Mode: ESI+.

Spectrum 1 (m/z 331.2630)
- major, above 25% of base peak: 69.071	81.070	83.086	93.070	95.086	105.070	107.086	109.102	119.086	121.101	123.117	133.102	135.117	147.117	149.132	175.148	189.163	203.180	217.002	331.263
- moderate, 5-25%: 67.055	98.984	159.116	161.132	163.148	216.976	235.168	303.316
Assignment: Tentatively the lipid FA 22:4;O (C22H36O3, [M+H-H2O]+). Estimated probability 0.81. Eluted at 650 s.
Annotated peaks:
  67.055 C5H7+
  69.071 C5H9+
  81.070 C6H9+
  83.086 C6H11+
  93.070 C7H9+
  95.086 C7H11+
  105.070 C8H9+
  107.086 C8H11+
  109.102 C8H13+
  119.086 C9H11+
  121.101 C9H13+
  123.117 C9H15+
  133.102 C10H13+
  135.117 C10H15+
  147.117 C11H15+
  149.132 C11H17+
  159.116 C12H15+
  163.148 C12H19+
  175.148 C13H19+
  189.163 C14H21+
  203.180 C15H23+
  331.263 precursor

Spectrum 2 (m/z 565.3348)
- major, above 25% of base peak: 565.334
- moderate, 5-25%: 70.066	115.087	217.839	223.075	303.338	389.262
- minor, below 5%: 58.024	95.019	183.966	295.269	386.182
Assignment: Fragments with one fitting formula: 115.087 C5H11N2O+, 70.066 C4H8N+. Often a marker: 70.066 (proline immonium); isomers are possible. Eluted at 650 s.

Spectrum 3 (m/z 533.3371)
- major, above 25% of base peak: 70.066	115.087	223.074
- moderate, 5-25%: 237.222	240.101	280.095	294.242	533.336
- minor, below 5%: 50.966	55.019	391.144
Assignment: Fragments with one fitting formula: 115.087 C5H11N2O+, 70.066 C4H8N+. Often a marker: 70.066 (proline immonium); isomers are possible. Ranked ion formulas (unconfirmed): C25H49N4O6S+ (score 0.12, explains 86%). Eluted at 653 s.

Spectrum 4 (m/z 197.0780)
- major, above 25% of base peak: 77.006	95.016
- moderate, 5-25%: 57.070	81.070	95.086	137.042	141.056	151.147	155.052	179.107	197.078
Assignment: Fragments with one fitting formula: 95.086 C7H11+, 81.070 C6H9+, 57.070 C4H9+. Eluted at 657 s.

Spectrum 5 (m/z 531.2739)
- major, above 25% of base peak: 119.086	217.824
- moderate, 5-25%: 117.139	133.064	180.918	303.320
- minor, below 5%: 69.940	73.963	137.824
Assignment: Fragments with one fitting formula: 119.086 C9H11+, 117.139 C6H17N2+. Eluted at 659 s.

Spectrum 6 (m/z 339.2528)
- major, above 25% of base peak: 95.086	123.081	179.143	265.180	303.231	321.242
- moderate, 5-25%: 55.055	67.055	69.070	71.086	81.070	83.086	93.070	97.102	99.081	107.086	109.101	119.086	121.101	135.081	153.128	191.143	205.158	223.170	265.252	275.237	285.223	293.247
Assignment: Ion C20H35O4+, likely [M+H]+ of C20H34O4; structure open. Estimated probability 0.89. Eluted at 661 s.
Annotated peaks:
  55.055 C4H7+
  67.055 C5H7+
  69.070 C5H9+
  71.086 C5H11+
  81.070 C6H9+
  83.086 C6H11+
  93.070 C7H9+
  95.086 C7H11+
  97.102 C7H13+
  99.081 C6H11O+
  107.086 C8H11+
  109.101 C8H13+
  119.086 C9H11+
  121.101 C9H13+
  123.081 C8H11O+
  135.081 C9H11O+
  153.128 C10H17O+
  179.143 C12H19O+
  191.143 C13H19O+
  223.170 C14H23O2+
  265.180 C16H25O3+ (loss of C4H10O)
  265.252 C18H33O+ (loss of C2H2O3)
  275.237 C19H31O+ (loss of CH2O2 + H2O)
  285.223 C20H29O+ (loss of 3 H2O)

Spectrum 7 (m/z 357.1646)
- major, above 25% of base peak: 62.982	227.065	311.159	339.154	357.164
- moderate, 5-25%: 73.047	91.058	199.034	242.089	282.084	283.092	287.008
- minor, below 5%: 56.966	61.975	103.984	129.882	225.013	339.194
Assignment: Losses from the precursor: H2O to 339.154, CH2O2 to 311.159. Eluted at 662 s.

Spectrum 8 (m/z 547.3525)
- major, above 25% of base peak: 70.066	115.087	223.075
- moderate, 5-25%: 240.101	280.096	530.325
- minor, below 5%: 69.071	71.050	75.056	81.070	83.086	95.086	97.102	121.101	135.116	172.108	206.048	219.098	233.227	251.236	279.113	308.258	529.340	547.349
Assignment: Fragments with one fitting formula: 115.087 C5H11N2O+, 70.066 C4H8N+. Often a marker: 70.066 (proline immonium); isomers are possible. Ranked ion formulas (unconfirmed): C26H51N4O6S+ (score 0.21, explains 84%). Eluted at 665 s.

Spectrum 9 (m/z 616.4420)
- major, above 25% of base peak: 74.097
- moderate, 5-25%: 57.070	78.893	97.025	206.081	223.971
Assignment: Ranked ion formulas (unconfirmed): C33H62NO9+ (score 0.59, explains 70%). Assuming C33H62NO9+: main product ions: 206.081 C11H12NO3+, 74.097 C4H12N+, 57.070 C4H9+. Eluted at 672 s.

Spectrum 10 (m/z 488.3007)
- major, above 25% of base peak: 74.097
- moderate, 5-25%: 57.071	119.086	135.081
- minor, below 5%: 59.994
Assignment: Ranked ion formulas (unconfirmed): C28H42NO6+ (score 0.67, explains 77%). Assuming C28H42NO6+: fragments: 135.081 C9H11O+, 119.086 C9H11+, 74.097 C4H12N+, 57.071 C4H9+. Eluted at 685 s.

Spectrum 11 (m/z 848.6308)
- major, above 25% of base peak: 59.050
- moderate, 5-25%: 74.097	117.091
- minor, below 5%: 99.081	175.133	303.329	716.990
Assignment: Tentative composition C42H90NO15+. The call may need more than this one scan. Estimated probability 0.67. Eluted at 690 s.
Structure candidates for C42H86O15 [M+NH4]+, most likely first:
  CC(O)COC(C)COC(C)COC(C)COC(C)COC(C)COC(C)COC(C)COC(C)COC(C)COC(C)COC(C)COC(C)COC(C)CO 0.47
  something else 0.53
Annotated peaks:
  59.050 C3H7O+
  99.081 C6H11O+
  117.091 C6H13O2+

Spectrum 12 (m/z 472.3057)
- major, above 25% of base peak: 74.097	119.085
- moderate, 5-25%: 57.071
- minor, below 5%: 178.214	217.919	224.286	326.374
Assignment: Ranked ion formulas (unconfirmed): C28H42NO5+ (score 0.58, explains 60%). Assuming C28H42NO5+: fragment formulas: 119.085 C9H11+, 74.097 C4H12N+, 57.071 C4H9+. Eluted at 695 s.

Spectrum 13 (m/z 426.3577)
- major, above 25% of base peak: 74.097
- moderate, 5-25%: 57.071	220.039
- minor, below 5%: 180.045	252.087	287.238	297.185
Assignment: Tentative composition C25H48NO4+. Estimated probability 0.81. Eluted at 702 s.
Annotated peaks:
  57.071 C4H9+
  74.097 C4H12N+

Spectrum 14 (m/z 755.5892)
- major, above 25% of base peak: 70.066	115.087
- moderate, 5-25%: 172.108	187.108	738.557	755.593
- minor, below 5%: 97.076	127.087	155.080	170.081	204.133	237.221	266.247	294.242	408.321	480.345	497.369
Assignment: Fragments with one fitting formula: 115.087 C5H11N2O+, 70.066 C4H8N+. Often a marker: 70.066 (proline immonium); isomers are possible. Eluted at 704 s.

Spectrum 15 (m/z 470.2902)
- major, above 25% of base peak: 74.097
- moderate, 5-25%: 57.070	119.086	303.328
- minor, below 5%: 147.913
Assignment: Ranked ion formulas (unconfirmed): C28H40NO5+ (score 0.80, explains 78%). Top candidate: [M+H]+ of C28H39NO5. Assuming C28H40NO5+: fragments: 119.086 C9H11+, 74.097 C4H12N+, 57.070 C4H9+. Eluted at 707 s.

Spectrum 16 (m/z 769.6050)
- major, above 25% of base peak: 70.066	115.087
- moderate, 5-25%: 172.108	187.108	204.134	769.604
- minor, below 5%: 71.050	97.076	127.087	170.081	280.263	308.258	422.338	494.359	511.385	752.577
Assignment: Fragments with one fitting formula: 172.108 C7H14N3O2+, 115.087 C5H11N2O+, 70.066 C4H8N+. Often a marker: 70.066 (proline immonium); isomers are possible. Eluted at 708 s.

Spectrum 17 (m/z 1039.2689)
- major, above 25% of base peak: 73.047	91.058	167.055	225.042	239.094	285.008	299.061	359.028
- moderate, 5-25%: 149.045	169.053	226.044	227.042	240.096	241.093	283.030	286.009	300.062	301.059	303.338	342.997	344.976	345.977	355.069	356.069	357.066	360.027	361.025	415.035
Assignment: Likely siloxane background ion. Estimated probability 0.95. Eluted at 748 s.

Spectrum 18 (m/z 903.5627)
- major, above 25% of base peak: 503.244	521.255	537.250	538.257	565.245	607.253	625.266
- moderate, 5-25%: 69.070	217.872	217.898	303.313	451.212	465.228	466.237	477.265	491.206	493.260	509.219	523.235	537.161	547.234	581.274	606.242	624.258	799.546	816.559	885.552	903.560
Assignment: Tentatively C=Cc1c(C)c2cc3nc(c4c5nc(cc6[nH]c(cc1[nH]2)c(C)c6CC)C(C)=C5C(=O)OC4(O)C(=O)OC)C(CCC(=O)OCC=C(C)CCCC(C)CCCC(C)CCCC(C)C)C3C or a related isomer (C55H74N4O7, [M+H]+). Likely class: Tetrapyrroles and derivatives. Estimated probability 0.60. Eluted at 751 s.
Structure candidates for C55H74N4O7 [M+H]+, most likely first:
  C=Cc1c(C)c2cc3nc(c4c5nc(cc6[nH]c(cc1[nH]2)c(C)c6CC)C(C)=C5C(=O)OC4(O)C(=O)OC)C(CCC(=O)OCC=C(C)CCCC(C)CCCC(C)CCCC(C)C)C3C 0.60
  something else 0.40
Annotated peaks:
  69.070 C5H9+
  303.313 C16H39N4O+
  465.228 C28H33O6+
  491.206 C27H29N3O6+•
  509.219 C30H29N4O4+
  523.235 C31H31N4O4+
  537.250 C32H33N4O4+
  538.257 C29H36N3O7+
  547.234 C30H33N3O7+•
  565.245 C33H33N4O5+
  625.266 C35H37N4O7+
  816.559 C54H74NO5+ (loss of CHN3O2)
  903.560 precursor

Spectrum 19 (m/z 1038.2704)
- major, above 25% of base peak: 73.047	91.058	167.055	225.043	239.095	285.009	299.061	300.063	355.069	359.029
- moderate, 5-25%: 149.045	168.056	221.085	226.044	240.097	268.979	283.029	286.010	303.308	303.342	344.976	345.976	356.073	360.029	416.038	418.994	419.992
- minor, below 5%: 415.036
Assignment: Likely siloxane background ion. Estimated probability 0.95. Eluted at 761 s.

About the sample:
Species: Desmonostoc sp. PCC 7906
Instrument: Q Exactive HF
Sample: extract: solid-phase extraction of supernatant; method: C18 reverse phase, positive ESI, Q Exactive HF; material: culture supernatant (SPE)
Title: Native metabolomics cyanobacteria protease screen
